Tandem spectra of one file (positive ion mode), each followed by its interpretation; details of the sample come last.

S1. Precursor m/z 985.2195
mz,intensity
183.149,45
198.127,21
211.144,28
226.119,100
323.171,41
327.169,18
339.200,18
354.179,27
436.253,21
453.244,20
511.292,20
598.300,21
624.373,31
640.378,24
No confident formula. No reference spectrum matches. RT 5.0 min.

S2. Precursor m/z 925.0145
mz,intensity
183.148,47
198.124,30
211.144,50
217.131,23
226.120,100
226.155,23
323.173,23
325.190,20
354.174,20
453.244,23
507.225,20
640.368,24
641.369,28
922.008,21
No confident formula. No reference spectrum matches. RT 5.1 min.

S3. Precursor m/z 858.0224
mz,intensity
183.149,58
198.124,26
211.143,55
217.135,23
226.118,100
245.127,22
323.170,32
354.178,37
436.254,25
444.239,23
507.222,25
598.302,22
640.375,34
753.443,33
No confident formula. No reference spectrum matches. RT 5.1 min.

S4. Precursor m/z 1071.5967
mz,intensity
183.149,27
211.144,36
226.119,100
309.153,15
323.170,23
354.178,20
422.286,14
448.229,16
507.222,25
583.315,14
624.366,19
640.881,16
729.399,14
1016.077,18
No confident formula. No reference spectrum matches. RT 5.3 min.

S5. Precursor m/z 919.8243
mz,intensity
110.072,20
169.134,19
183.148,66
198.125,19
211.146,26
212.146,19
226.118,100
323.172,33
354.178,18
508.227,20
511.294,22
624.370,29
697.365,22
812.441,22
By mass alone: 169.134 C9H17N2O+. No confident formula. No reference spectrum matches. RT 5.3 min.

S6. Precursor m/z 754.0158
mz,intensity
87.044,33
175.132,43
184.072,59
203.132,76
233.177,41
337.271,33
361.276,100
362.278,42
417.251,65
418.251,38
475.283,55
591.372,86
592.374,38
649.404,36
By mass alone: 87.044 C4H7O2+. No confident formula. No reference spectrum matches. RT 9.8 min.

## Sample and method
Sample origin: Homo sapiens
Instrument: maXis
Clinical group: healthy
Material: breast milk
Method: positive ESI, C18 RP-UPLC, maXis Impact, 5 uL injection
Extract: methanol-water (4:1)
